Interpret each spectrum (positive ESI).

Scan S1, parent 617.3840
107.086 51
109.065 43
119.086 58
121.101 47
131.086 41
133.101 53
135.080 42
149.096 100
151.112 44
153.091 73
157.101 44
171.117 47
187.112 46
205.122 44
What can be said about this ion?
Tentative formulas, best first: C39H53O6+ 0.80. If right, neutral C39H52O6, [M+H]+. Under C39H53O6+: assigned ions: 205.122 C13H17O2+, 187.112 C13H15O+, 171.117 C13H15+, 157.101 C12H13+, 153.091 C9H13O2+, 151.112 C10H15O+, 131.086 C10H11+, 119.086 C9H11+, 109.065 C7H9O+, 107.086 C8H11+. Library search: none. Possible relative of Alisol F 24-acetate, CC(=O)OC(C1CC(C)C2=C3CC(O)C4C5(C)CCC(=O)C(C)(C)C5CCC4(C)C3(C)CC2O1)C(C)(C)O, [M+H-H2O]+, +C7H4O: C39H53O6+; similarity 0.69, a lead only. tR 10.5 min.

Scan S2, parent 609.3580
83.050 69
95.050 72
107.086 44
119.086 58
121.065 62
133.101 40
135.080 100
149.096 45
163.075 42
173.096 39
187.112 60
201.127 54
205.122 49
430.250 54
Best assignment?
Tentative formulas, best first: C40H49O5+ 0.85. If right, neutral C40H48O5, [M+H]+. Under C40H49O5+: main product ions: 205.122 C13H17O2+, 201.127 C14H17O+, 187.112 C13H15O+, 173.096 C12H13O+, 163.075 C10H11O2+, 121.065 C8H9O+, 119.086 C9H11+, 107.086 C8H11+, 95.050 C6H7O+, 83.050 C5H7O+. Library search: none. tR 10.8 min.

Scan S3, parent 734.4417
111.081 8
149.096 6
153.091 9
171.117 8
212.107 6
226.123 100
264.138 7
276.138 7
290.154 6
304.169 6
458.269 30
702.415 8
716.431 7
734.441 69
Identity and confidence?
Tentative formulas, best first: C47H60NO6+ 0.67. If right, neutral C47H59NO6, [M+H]+. Under C47H60NO6+: peaks explained: 716.431 C47H58NO5+, 702.415 C46H56NO5+, 458.269 C30H36NO3+, 304.169 C21H22NO+, 290.154 C20H20NO+, 276.138 C19H18NO+, 264.138 C18H18NO+, 226.123 C15H16NO+, 212.107 C14H14NO+, 171.117 C13H15+, 153.091 C9H13O2+, 111.081 C7H11O+. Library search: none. tR 10.7 min.

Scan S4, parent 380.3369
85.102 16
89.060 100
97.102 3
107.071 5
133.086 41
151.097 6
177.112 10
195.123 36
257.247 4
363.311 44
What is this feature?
Likely 3,6,9,12-Tetraoxatetracosan-1-ol, CCCCCCCCCCCCOCCOCCOCCOCCO or a close isomer (C20H42O5, [M+NH4]+). Estimated probability 0.83. tR 11.0 min.
Chance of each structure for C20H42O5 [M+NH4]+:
83% 3,6,9,12-Tetraoxatetracosan-1-ol, CCCCCCCCCCCCOCCOCCOCCOCCO
6% 2-[2-[2-[2-(3-methylundecoxy)ethoxy]ethoxy]ethoxy]ethanol, CCCCCCCCC(C)CCOCCOCCOCCOCCO
11% not listed
Peak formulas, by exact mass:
m/z 85.102 C6H13+
m/z 107.071 C4H11O3+
m/z 151.097 C6H15O4+
m/z 195.123 C8H19O5+ (C12H27N lost)
m/z 363.311 C20H43O5+ (NH3 lost)

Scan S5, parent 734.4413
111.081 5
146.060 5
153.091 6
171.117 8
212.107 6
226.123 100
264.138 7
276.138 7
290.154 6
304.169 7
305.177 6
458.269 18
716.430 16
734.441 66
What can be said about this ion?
Precursor loses H2O to 716.430. Tentative formulas, best first: C47H60NO6+ 0.87. Under C47H60NO6+: fragment formulas: 716.430 C47H58NO5+, 458.269 C30H36NO3+, 304.169 C21H22NO+, 290.154 C20H20NO+, 276.138 C19H18NO+, 264.138 C18H18NO+, 226.123 C15H16NO+, 212.107 C14H14NO+, 171.117 C13H15+, 153.091 C9H13O2+, 146.060 C9H8NO+, 111.081 C7H11O+. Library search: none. tR 10.9 min.

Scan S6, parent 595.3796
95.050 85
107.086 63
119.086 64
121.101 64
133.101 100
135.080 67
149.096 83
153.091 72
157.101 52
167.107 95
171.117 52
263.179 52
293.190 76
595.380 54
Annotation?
Ion formula probably C40H51O4+. Estimated probability 0.88. tR 10.5 min.
Peak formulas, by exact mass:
m/z 95.050 C6H7O+
m/z 107.086 C8H11+
m/z 119.086 C9H11+
m/z 153.091 C9H13O2+
m/z 157.101 C12H13+
m/z 167.107 C10H15O2+
m/z 171.117 C13H15+
m/z 263.179 C20H23+
m/z 293.190 C21H25O+
m/z 595.380 C40H51O4+ precursor

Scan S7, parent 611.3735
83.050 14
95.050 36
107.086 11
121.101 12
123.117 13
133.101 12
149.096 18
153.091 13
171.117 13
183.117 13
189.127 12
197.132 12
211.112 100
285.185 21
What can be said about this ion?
Tentative formulas, best first: C40H51O5+ 0.87. If right, neutral C40H50O5, [M+H]+. Under C40H51O5+: peaks explained: 285.185 C19H25O2+, 211.112 C15H15O+, 197.132 C15H17+, 189.127 C13H17O+, 183.117 C14H15+, 171.117 C13H15+, 153.091 C9H13O2+, 123.117 C9H15+, 107.086 C8H11+, 95.050 C6H7O+, 83.050 C5H7O+. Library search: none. tR 10.8 min.

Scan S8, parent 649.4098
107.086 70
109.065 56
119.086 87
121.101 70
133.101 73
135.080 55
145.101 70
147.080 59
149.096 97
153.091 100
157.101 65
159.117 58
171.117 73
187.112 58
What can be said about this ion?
Ion formula probably C40H57O7+. Estimated probability 0.77. tR 10.7 min.
Peak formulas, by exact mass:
m/z 107.086 C8H11+
m/z 109.065 C7H9O+
m/z 119.086 C9H11+
m/z 147.080 C10H11O+
m/z 153.091 C9H13O2+
m/z 157.101 C12H13+
m/z 159.117 C12H15+
m/z 171.117 C13H15+
m/z 187.112 C13H15O+

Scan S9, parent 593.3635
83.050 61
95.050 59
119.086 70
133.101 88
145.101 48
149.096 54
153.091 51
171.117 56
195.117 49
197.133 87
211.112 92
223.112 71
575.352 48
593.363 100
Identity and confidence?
Ion formula probably C40H49O4+. Estimated probability 0.67. tR 10.8 min.
Peak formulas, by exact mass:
m/z 83.050 C5H7O+
m/z 95.050 C6H7O+
m/z 119.086 C9H11+
m/z 153.091 C9H13O2+
m/z 171.117 C13H15+
m/z 195.117 C15H15+
m/z 197.133 C15H17+
m/z 211.112 C15H15O+
m/z 223.112 C16H15O+
m/z 575.352 C40H47O3+ (H2O lost)
m/z 593.363 C40H49O4+ precursor

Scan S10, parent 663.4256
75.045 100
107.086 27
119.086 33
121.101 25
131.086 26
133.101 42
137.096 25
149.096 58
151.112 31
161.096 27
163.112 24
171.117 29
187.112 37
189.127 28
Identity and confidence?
Small ions: 171.117 C13H15+, 163.112 C11H15O+, 151.112 C10H15O+, 137.096 C9H13O+, 131.086 C10H11+, 119.086 C9H11+, 107.086 C8H11+. No formula scored well. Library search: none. tR 10.6 min.

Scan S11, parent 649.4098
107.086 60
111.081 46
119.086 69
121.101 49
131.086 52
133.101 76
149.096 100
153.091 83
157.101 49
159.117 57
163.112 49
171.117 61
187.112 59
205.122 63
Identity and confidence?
Ion formula probably C40H57O7+. Estimated probability 0.77. tR 10.5 min.
Peak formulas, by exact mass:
m/z 107.086 C8H11+
m/z 111.081 C7H11O+
m/z 119.086 C9H11+
m/z 131.086 C10H11+
m/z 153.091 C9H13O2+
m/z 157.101 C12H13+
m/z 159.117 C12H15+
m/z 163.112 C11H15O+
m/z 171.117 C13H15+
m/z 187.112 C13H15O+
m/z 205.122 C13H17O2+

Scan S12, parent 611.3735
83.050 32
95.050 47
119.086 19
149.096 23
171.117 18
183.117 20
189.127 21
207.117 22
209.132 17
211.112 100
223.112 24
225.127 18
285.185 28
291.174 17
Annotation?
Ion formula probably C40H51O5+. Another ion of the same compound would help confirm this. Estimated probability 0.81. tR 10.7 min.
Peak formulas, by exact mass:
m/z 83.050 C5H7O+
m/z 95.050 C6H7O+
m/z 119.086 C9H11+
m/z 171.117 C13H15+
m/z 183.117 C14H15+
m/z 189.127 C13H17O+
m/z 207.117 C16H15+
m/z 209.132 C16H17+
m/z 211.112 C15H15O+
m/z 223.112 C16H15O+
m/z 225.127 C16H17O+
m/z 285.185 C19H25O2+
m/z 291.174 C21H23O+

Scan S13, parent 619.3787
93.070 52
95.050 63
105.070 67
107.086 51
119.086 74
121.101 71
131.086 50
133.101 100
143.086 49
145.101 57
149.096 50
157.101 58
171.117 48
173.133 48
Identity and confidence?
Tentative formulas, best first: C42H51O4+ 0.65. If right, neutral C42H50O4, [M+H]+. Under C42H51O4+: fragment formulas: 173.133 C13H17+, 171.117 C13H15+, 157.101 C12H13+, 143.086 C11H11+, 131.086 C10H11+, 119.086 C9H11+, 107.086 C8H11+, 105.070 C8H9+, 95.050 C6H7O+, 93.070 C7H9+. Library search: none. tR 10.7 min.

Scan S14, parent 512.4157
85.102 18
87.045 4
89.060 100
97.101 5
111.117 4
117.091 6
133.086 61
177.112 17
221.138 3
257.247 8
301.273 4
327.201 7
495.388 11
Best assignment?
Likely Dodecylheptaglycol, CCCCCCCCCCCCOCCOCCOCCOCCOCCOCCOCCO or a close isomer (C26H54O8, [M+NH4]+). Estimated probability 0.70. tR 10.9 min.
Chance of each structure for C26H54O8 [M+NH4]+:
70% Dodecylheptaglycol, CCCCCCCCCCCCOCCOCCOCCOCCOCCOCCOCCO
30% not listed
Peak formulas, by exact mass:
m/z 85.102 C6H13+
m/z 87.045 C4H7O2+
m/z 89.060 C4H9O2+
m/z 97.101 C7H13+
m/z 117.091 C6H13O2+
m/z 177.112 C8H17O4+
m/z 257.247 C16H33O2+
m/z 327.201 C14H31O8+ (C12H27N lost)
m/z 495.388 C26H55O8+ (NH3 lost)

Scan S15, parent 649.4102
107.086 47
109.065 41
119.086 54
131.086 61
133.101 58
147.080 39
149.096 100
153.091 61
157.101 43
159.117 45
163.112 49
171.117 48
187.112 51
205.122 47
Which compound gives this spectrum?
Ion formula probably C40H57O7+. Estimated probability 0.77. tR 10.6 min.
Peak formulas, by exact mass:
m/z 107.086 C8H11+
m/z 109.065 C7H9O+
m/z 119.086 C9H11+
m/z 131.086 C10H11+
m/z 147.080 C10H11O+
m/z 153.091 C9H13O2+
m/z 157.101 C12H13+
m/z 159.117 C12H15+
m/z 163.112 C11H15O+
m/z 171.117 C13H15+
m/z 187.112 C13H15O+
m/z 205.122 C13H17O2+

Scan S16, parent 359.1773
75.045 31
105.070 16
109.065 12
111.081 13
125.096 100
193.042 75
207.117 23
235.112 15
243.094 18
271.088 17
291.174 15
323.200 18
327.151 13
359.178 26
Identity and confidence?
Precursor loses CH4O to 327.151, HCl to 323.200. Small ions: 125.096 C8H13O+, 111.081 C7H11O+, 109.065 C7H9O+, 105.070 C8H9+. No formula scored well. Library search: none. tR 10.8 min.

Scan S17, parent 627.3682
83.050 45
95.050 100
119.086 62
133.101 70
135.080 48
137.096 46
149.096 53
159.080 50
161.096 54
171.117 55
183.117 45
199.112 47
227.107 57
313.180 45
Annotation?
Tentative formulas, best first: C40H51O6+ 0.68. If right, neutral C40H50O6, [M+H]+. Under C40H51O6+: main product ions: 313.180 C20H25O3+, 227.107 C15H15O2+, 199.112 C14H15O+, 183.117 C14H15+, 171.117 C13H15+, 161.096 C11H13O+, 159.080 C11H11O+, 137.096 C9H13O+, 119.086 C9H11+, 95.050 C6H7O+, 83.050 C5H7O+. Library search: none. tR 10.6 min.

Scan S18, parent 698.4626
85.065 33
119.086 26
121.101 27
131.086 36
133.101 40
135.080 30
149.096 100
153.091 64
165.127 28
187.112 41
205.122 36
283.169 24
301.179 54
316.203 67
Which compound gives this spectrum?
C41H64NO8+; most likely C41H60O8 as [M+NH4]+. No structure assigned. This scan alone may not settle the call. Estimated probability 0.76. tR 10.6 min.
Peak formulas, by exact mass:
m/z 85.065 C5H9O+
m/z 119.086 C9H11+
m/z 131.086 C10H11+
m/z 153.091 C9H13O2+
m/z 165.127 C11H17O+
m/z 187.112 C13H15O+
m/z 205.122 C13H17O2+
m/z 283.169 C19H23O2+
m/z 301.179 C19H25O3+
m/z 316.203 C20H28O3+•

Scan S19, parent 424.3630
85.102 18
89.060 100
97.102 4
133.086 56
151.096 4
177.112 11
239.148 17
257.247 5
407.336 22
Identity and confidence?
Likely Laureth-5, CCCCCCCCCCCCOCCOCCOCCOCCOCCO or a close isomer (C22H46O6, [M+NH4]+). Estimated probability 0.82. tR 10.9 min.
Chance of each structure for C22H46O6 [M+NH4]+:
82% Laureth-5, CCCCCCCCCCCCOCCOCCOCCOCCOCCO
18% not listed
Peak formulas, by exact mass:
m/z 85.102 C6H13+
m/z 97.102 C7H13+
m/z 151.096 C6H15O4+
m/z 239.148 C10H23O6+ (C12H27N lost)
m/z 407.336 C22H47O6+ (NH3 lost)

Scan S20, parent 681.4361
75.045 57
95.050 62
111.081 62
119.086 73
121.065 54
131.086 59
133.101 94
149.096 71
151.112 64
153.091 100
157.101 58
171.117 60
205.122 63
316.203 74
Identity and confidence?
Tentative formulas, best first: C41H61O8+ 0.72. If right, neutral C41H60O8, [M+H]+. Under C41H61O8+: fragment formulas: 205.122 C13H17O2+, 171.117 C13H15+, 157.101 C12H13+, 153.091 C9H13O2+, 151.112 C10H15O+, 131.086 C10H11+, 121.065 C8H9O+, 119.086 C9H11+, 111.081 C7H11O+, 95.050 C6H7O+, 75.045 C3H7O2+. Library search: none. tR 10.6 min.

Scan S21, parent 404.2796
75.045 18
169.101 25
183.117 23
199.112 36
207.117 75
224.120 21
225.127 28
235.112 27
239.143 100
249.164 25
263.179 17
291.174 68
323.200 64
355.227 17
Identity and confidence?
Ion formula probably C24H38NO4+. Another ion of the same compound would help confirm this. Estimated probability 0.81. tR 10.5 min.
Peak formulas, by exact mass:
m/z 75.045 C3H7O2+
m/z 169.101 C13H13+
m/z 183.117 C14H15+
m/z 199.112 C14H15O+
m/z 207.117 C16H15+ (C8H23NO4 lost)
m/z 291.174 C21H23O+ (C3H15NO3 lost)
m/z 323.200 C22H27O2+ (C2H11NO2 lost)
m/z 355.227 C23H31O3+ (CH7NO lost)

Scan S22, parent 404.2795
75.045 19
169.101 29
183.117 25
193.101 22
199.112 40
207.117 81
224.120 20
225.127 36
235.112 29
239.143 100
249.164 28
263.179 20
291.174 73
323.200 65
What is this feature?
The ion is C24H38NO4+. Another ion of the same compound would help confirm this. Estimated probability 0.95. tR 10.6 min.
Peak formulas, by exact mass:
m/z 75.045 C3H7O2+
m/z 169.101 C13H13+
m/z 183.117 C14H15+
m/z 193.101 C15H13+
m/z 199.112 C14H15O+
m/z 207.117 C16H15+ (C8H23NO4 lost)
m/z 291.174 C21H23O+ (C3H15NO3 lost)
m/z 323.200 C22H27O2+ (C2H11NO2 lost)

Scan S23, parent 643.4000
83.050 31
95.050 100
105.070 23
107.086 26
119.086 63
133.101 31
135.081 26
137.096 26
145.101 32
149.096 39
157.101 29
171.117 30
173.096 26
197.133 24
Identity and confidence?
Tentative formulas, best first: C41H55O6+ 0.61. If right, neutral C41H54O6, [M+H]+. Under C41H55O6+: fragment formulas: 197.133 C15H17+, 173.096 C12H13O+, 171.117 C13H15+, 157.101 C12H13+, 137.096 C9H13O+, 119.086 C9H11+, 107.086 C8H11+, 105.070 C8H9+, 95.050 C6H7O+, 83.050 C5H7O+. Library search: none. tR 10.8 min.

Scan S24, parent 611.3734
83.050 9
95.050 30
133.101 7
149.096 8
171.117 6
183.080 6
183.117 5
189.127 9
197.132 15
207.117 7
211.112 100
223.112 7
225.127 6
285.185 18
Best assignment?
Tentative formulas, best first: C40H51O5+ 0.69. If right, neutral C40H50O5, [M+H]+. Under C40H51O5+: assigned ions: 285.185 C19H25O2+, 225.127 C16H17O+, 223.112 C16H15O+, 211.112 C15H15O+, 207.117 C16H15+, 197.132 C15H17+, 189.127 C13H17O+, 183.117 C14H15+, 183.080 C13H11O+, 171.117 C13H15+, 95.050 C6H7O+, 83.050 C5H7O+. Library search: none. tR 11.0 min.

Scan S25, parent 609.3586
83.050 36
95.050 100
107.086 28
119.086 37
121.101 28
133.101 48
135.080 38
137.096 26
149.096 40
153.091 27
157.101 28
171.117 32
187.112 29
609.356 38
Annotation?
Tentative formulas, best first: C40H49O5+ 0.53; C28H53N2O12+ 0.34. If right, neutral C40H48O5, [M+H]+. Under C40H49O5+: peaks explained: 187.112 C13H15O+, 171.117 C13H15+, 157.101 C12H13+, 153.091 C9H13O2+, 137.096 C9H13O+, 119.086 C9H11+, 107.086 C8H11+, 95.050 C6H7O+, 83.050 C5H7O+. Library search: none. tR 10.7 min.

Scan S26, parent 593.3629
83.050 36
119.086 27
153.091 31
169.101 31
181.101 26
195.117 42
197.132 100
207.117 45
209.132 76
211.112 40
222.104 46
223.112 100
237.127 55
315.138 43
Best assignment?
Ion formula probably C40H49O4+. Estimated probability 0.67. tR 11.0 min.
Peak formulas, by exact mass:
m/z 83.050 C5H7O+
m/z 119.086 C9H11+
m/z 153.091 C9H13O2+
m/z 169.101 C13H13+
m/z 181.101 C14H13+
m/z 195.117 C15H15+
m/z 197.132 C15H17+
m/z 207.117 C16H15+
m/z 209.132 C16H17+
m/z 211.112 C15H15O+
m/z 222.104 C16H14O+•
m/z 223.112 C16H15O+
m/z 237.127 C17H17O+
m/z 315.138 C22H19O2+

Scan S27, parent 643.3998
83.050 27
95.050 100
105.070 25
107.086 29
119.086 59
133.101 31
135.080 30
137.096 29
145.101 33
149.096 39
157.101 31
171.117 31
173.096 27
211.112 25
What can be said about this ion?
Tentative formulas, best first: C41H55O6+ 0.72. If right, neutral C41H54O6, [M+H]+. Under C41H55O6+: main product ions: 211.112 C15H15O+, 173.096 C12H13O+, 171.117 C13H15+, 157.101 C12H13+, 137.096 C9H13O+, 119.086 C9H11+, 107.086 C8H11+, 105.070 C8H9+, 95.050 C6H7O+, 83.050 C5H7O+. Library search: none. tR 10.7 min.

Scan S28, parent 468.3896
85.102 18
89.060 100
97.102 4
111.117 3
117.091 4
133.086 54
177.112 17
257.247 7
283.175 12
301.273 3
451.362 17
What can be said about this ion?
C24H54NO7+; most likely C24H50O7 as [M+NH4]+. No structure assigned. Estimated probability 0.82. tR 10.9 min.
Chance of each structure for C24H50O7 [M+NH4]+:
38% Hexaethylene glycol monododecyl ether, CCCCCCCCCCCCOCCOCCOCCOCCOCCOCCO
5% CCCCCCCCCCC(C)OCCOCCOCCOCCOCCOCCO (in silico)
57% not listed
Peak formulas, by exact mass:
m/z 85.102 C6H13+
m/z 97.102 C7H13+
m/z 257.247 C16H33O2+
m/z 283.175 C12H27O7+ (C12H27N lost)
m/z 451.362 C24H51O7+ (NH3 lost)

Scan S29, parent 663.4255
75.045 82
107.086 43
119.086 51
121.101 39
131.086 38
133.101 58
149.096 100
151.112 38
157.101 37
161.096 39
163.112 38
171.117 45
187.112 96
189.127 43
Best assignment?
Small ions: 171.117 C13H15+, 163.112 C11H15O+, 157.101 C12H13+, 151.112 C10H15O+, 131.086 C10H11+, 119.086 C9H11+, 107.086 C8H11+. No formula scored well. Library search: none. tR 10.8 min.

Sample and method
Study organism: Bacillariophyta
Acquired on: Q Exactive
Preparation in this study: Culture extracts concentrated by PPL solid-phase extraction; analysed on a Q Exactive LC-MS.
Study design: The design appears to include several culture groups (coded 1, 2 and C) with blanks and a pooled QC.
Extract: PPL solid-phase extraction
Dataset: Non-targeted metabolomics of diatom culture extracts
